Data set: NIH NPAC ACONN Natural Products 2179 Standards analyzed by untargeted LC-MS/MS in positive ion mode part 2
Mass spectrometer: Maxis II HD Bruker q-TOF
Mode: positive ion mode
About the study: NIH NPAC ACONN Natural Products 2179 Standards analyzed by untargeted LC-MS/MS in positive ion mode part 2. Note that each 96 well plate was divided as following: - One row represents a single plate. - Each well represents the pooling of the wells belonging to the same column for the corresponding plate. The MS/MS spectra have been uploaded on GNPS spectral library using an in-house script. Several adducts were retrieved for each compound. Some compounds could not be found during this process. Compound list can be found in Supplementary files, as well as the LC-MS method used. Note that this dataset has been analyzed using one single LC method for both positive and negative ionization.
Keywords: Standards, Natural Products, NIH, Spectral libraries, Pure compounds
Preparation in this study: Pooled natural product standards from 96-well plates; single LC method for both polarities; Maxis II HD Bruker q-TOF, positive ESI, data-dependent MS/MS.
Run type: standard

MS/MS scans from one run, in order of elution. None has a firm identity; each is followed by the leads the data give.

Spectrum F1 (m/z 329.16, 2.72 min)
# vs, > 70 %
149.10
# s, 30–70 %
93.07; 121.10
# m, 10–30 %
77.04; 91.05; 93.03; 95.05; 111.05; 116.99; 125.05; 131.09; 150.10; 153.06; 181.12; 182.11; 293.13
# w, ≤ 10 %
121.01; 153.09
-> Tentative composition C16H25O7+. Confidence 0.86.

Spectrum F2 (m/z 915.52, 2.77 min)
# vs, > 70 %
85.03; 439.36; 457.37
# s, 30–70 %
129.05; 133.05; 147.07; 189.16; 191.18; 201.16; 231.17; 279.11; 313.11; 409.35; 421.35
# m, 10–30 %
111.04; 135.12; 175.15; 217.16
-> Tentative composition C47H79O17+. Confidence 0.55.

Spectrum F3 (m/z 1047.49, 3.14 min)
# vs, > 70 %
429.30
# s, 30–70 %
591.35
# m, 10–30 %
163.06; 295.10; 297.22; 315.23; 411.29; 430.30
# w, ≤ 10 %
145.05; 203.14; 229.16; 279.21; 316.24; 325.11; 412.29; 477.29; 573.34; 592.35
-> Tentative composition C56H72N4NaO14+. Another ion of the same compound would help confirm this. Confidence 0.68.

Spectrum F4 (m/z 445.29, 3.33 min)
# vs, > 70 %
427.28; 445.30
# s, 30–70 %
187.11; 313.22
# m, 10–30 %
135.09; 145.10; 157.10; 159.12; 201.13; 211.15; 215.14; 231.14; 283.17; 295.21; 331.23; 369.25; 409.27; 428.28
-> Tentative composition C27H41O5+. Confidence 0.86.
Ranked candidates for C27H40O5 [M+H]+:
  Kammogenin, CC1CCC2(OC1)OC1CC3C4CC=C5CC(O)C(O)CC5(C)C4CC(=O)C3(C)C1C2C: 0.15
  Nummularogenin, CC1CCC2(OC1)OC1CC3C4CCC5CC(O)C(=O)CC5(C)C4CC(=O)C3(C)C1C2C: 0.06
  9(11)-Dehydromanogenin, CC1CCC2(OC1)OC1CC3C4CCC5CC(O)C(O)CC5(C)C4=CC(=O)C3(C)C1C2C: 0.05
  CC1CCC2(OC1)OC1CC3C4=C(CC(=O)C3(C)C1C2C)C1(C)CC(O)C(O)CC1CC4: 0.04
  other: 0.70

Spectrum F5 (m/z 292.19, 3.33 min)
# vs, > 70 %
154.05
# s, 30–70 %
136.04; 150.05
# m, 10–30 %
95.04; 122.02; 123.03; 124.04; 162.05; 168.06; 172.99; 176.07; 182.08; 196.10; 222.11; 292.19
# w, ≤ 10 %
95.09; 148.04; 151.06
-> C17H26NO3+; most likely C17H25NO3 as [M+H]+. No structure assigned. Confidence 0.81.
Ranked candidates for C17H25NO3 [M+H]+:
  Fusaricide, CCC1Oc2ccn(O)c(=O)c2C2C(C)CC(C)CC12C: 0.23
  Chromenopyridin A, COn1ccc2c(c1=O)C1C(C)CC(C)CC1(C)C(C)O2: 0.11
  other: 0.66
